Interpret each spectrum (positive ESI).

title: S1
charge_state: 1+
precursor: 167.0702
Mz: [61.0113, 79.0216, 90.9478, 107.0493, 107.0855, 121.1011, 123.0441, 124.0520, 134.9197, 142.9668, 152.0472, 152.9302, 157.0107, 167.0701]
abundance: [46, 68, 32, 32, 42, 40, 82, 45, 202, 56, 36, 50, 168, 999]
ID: Small ions: 123.0441 C7H7O2+, 107.0855 C8H11+, 107.0493 C7H7O+. No formula scored well. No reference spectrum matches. Retention time: 1.5 min.

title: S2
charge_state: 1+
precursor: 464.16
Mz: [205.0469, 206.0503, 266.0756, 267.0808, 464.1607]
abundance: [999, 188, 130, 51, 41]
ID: Tentatively COc1cc(C(O)C(CO)Oc2c(OC)cc(C(O)C(O)CO)cc2OC)ccc1O (C21H28O10, [M+Na]+). What was isolated is the M+1 isotope of that ion. Estimated probability 0.55. Retention time: 1.5 min.

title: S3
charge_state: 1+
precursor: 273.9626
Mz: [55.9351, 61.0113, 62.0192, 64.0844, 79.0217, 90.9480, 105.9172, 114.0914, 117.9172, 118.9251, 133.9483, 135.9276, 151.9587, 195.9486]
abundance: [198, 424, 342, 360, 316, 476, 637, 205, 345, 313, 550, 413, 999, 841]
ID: Likely inorganic or metal-containing ion. Estimated probability 0.80. Retention time: 1.4 min.

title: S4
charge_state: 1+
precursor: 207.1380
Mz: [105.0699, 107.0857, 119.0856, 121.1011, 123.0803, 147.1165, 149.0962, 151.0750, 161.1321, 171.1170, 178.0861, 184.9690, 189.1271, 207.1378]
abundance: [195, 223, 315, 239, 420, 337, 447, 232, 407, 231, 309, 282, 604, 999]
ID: Small ions: 149.0962 C10H13O+, 147.1165 C11H15+, 123.0803 C8H11O+, 121.1011 C9H13+, 119.0856 C9H11+, 107.0857 C8H11+, 105.0699 C8H9+. No formula scored well. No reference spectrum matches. Retention time: 1.5 min.

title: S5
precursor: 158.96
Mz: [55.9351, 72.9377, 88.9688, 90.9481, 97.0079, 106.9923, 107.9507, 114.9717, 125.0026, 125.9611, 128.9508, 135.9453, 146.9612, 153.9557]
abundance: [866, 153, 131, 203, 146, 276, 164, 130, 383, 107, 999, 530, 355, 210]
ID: Likely inorganic or metal-containing ion. Estimated probability 0.80. Retention time: 1.4 min.

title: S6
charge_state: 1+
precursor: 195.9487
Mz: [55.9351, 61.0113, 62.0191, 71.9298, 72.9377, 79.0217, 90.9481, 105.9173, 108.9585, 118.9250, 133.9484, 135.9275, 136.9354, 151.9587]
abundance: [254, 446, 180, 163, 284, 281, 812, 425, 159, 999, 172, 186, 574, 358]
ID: Likely inorganic or metal-containing ion. Estimated probability 0.80. Retention time: 1.4 min.

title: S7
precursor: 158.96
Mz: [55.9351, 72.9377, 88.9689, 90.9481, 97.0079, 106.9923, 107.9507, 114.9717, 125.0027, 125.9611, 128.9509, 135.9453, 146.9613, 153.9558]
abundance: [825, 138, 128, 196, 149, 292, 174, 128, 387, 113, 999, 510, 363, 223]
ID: Likely inorganic or metal-containing ion. Estimated probability 0.80. Retention time: 1.4 min.

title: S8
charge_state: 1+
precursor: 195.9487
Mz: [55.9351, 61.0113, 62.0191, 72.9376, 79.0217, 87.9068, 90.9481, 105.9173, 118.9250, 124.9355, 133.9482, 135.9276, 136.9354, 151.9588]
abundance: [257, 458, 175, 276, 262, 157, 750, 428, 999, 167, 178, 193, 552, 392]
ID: Likely inorganic or metal-containing ion. Estimated probability 0.80. Retention time: 1.6 min.

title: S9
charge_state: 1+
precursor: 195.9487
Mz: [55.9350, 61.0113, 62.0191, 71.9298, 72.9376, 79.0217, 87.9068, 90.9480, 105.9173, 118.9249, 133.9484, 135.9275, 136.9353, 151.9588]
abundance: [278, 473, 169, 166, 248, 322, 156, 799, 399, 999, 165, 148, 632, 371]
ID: Likely inorganic or metal-containing ion. Estimated probability 0.80. Retention time: 1.5 min.

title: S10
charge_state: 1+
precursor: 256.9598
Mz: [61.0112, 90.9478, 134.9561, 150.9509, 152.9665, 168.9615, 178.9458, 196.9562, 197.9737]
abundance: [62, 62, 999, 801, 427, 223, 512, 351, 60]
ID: Likely inorganic or metal-containing ion. Estimated probability 0.80. Retention time: 1.5 min.

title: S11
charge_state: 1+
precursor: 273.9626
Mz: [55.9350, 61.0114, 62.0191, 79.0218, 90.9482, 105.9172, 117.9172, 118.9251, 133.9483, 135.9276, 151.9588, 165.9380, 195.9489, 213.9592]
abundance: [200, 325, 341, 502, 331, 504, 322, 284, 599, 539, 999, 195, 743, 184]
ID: Likely inorganic or metal-containing ion. Estimated probability 0.80. Retention time: 1.5 min.

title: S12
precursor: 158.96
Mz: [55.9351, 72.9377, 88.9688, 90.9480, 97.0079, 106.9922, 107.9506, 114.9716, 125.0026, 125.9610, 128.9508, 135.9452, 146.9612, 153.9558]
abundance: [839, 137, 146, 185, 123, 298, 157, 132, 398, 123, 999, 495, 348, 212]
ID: Likely inorganic or metal-containing ion. Estimated probability 0.80. Retention time: 1.5 min.

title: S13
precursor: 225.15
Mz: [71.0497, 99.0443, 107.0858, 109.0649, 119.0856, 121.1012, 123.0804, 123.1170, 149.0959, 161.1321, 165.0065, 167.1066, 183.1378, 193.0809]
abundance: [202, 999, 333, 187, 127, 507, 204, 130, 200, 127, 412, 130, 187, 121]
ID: Small ions: 149.0959 C10H13O+, 123.1170 C9H15+, 123.0804 C8H11O+, 121.1012 C9H13+, 119.0856 C9H11+, 109.0649 C7H9O+, 107.0858 C8H11+, 99.0443 C5H7O2+, 71.0497 C4H7O+. No formula scored well. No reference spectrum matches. Retention time: 1.3 min.

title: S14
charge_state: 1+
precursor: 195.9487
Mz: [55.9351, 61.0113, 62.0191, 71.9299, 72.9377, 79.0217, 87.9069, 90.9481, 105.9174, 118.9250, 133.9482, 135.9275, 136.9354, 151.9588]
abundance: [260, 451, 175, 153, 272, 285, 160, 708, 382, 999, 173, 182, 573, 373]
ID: Likely inorganic or metal-containing ion. Estimated probability 0.80. Retention time: 1.4 min.

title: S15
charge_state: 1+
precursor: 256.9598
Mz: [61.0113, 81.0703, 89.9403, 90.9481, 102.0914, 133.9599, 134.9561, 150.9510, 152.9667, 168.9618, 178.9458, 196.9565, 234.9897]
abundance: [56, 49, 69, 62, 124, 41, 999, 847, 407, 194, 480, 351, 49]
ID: Likely inorganic or metal-containing ion. Estimated probability 0.80. Retention time: 1.4 min.

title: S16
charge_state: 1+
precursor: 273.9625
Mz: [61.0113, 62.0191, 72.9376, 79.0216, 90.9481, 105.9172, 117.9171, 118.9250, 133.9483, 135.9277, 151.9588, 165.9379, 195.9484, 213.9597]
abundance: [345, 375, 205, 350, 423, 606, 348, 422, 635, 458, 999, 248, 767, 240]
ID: Likely inorganic or metal-containing ion. Estimated probability 0.80. Retention time: 1.4 min.

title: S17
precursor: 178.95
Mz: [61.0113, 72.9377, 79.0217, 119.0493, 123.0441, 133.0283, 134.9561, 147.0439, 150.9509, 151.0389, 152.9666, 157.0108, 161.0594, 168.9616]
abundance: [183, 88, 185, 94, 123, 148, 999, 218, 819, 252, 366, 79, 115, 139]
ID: Likely inorganic or metal-containing ion. Estimated probability 0.80. Retention time: 1.5 min.

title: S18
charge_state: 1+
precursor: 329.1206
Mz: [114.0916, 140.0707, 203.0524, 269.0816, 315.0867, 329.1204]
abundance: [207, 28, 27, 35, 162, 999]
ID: Small ions: 140.0707 C7H10NO2+, 114.0916 C6H12NO+. No formula scored well. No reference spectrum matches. Retention time: 1.5 min.

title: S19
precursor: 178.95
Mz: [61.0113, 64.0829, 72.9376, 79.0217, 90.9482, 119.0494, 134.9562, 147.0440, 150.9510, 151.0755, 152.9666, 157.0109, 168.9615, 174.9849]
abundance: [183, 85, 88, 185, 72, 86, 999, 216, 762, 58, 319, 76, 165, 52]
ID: Likely inorganic or metal-containing ion. Estimated probability 0.80. Retention time: 1.4 min.

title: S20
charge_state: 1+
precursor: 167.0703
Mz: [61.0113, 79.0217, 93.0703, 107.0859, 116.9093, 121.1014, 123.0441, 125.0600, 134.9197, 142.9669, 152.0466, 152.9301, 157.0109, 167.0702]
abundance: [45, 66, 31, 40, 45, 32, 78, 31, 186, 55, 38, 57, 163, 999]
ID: Small ions: 125.0600 C7H9O2+, 123.0441 C7H7O2+, 107.0859 C8H11+, 93.0703 C7H9+. No formula scored well. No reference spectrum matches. Retention time: 1.4 min.

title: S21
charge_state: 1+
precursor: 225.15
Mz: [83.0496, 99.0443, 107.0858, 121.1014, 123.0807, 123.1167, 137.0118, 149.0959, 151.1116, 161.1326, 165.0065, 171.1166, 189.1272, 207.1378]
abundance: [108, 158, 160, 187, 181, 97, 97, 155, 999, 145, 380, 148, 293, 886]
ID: Small ions: 171.1166 C13H15+, 161.1326 C12H17+, 151.1116 C10H15O+, 149.0959 C10H13O+, 123.1167 C9H15+, 123.0807 C8H11O+, 121.1014 C9H13+, 107.0858 C8H11+, 99.0443 C5H7O2+, 83.0496 C5H7O+. No formula scored well. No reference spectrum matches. Retention time: 1.6 min.

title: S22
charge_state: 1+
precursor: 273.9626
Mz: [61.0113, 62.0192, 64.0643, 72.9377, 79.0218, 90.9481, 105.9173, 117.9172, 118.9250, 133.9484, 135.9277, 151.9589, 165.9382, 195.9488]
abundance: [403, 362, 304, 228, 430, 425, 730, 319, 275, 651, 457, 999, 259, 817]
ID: Likely inorganic or metal-containing ion. Estimated probability 0.80. Retention time: 1.3 min.

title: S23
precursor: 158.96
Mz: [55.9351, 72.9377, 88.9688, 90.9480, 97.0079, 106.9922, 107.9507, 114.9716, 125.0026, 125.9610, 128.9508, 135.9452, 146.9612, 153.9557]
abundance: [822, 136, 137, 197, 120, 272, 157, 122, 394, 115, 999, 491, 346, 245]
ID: Likely inorganic or metal-containing ion. Estimated probability 0.80. Retention time: 1.5 min.

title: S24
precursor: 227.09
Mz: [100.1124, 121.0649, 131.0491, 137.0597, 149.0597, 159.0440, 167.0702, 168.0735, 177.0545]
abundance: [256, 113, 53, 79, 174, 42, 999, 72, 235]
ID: Small ions: 121.0649 C8H9O+. No formula scored well. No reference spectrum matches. Retention time: 1.4 min.

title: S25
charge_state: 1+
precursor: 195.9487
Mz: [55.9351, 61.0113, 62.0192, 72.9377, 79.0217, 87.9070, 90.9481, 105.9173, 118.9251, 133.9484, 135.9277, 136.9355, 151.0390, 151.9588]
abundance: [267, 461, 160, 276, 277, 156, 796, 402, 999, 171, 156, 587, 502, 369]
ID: Likely inorganic or metal-containing ion. Estimated probability 0.80. Retention time: 1.3 min.

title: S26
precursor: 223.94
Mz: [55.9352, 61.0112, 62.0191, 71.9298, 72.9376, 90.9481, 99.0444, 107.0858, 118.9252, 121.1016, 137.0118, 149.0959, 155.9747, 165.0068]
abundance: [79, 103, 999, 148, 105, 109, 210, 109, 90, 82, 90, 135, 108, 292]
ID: Likely inorganic or metal-containing ion. A better scan would help confirm this. Estimated probability 0.78. Retention time: 1.5 min.

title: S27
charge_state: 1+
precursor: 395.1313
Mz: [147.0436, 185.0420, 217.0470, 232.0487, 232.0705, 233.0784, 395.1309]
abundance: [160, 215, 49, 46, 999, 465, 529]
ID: No formula scored well. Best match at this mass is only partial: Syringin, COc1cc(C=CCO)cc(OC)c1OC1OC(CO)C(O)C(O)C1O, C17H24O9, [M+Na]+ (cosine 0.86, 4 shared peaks). Retention time: 1.5 min.

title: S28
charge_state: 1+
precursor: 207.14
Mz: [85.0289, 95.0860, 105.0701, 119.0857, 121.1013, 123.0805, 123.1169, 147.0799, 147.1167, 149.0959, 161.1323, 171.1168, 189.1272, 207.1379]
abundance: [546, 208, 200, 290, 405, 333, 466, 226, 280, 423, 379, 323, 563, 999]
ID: Small ions: 123.1169 C9H15+, 123.0805 C8H11O+, 121.1013 C9H13+, 119.0857 C9H11+, 105.0701 C8H9+, 95.0860 C7H11+, 85.0289 C4H5O2+. No formula scored well. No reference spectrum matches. Retention time: 1.6 min.

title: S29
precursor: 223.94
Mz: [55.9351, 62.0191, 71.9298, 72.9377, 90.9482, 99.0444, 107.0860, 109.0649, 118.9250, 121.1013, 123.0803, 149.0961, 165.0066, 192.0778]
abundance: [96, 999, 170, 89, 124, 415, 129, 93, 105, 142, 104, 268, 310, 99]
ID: Likely inorganic or metal-containing ion. A better scan would help confirm this. Estimated probability 0.78. Retention time: 1.4 min.

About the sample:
Source: Euphorbiaceae
Instrument: Q-Exactive Plus
Preparation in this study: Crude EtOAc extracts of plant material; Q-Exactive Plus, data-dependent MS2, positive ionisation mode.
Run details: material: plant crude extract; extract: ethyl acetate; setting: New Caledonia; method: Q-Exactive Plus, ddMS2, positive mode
Data set: New Caledonian Euphorbiaceae part1
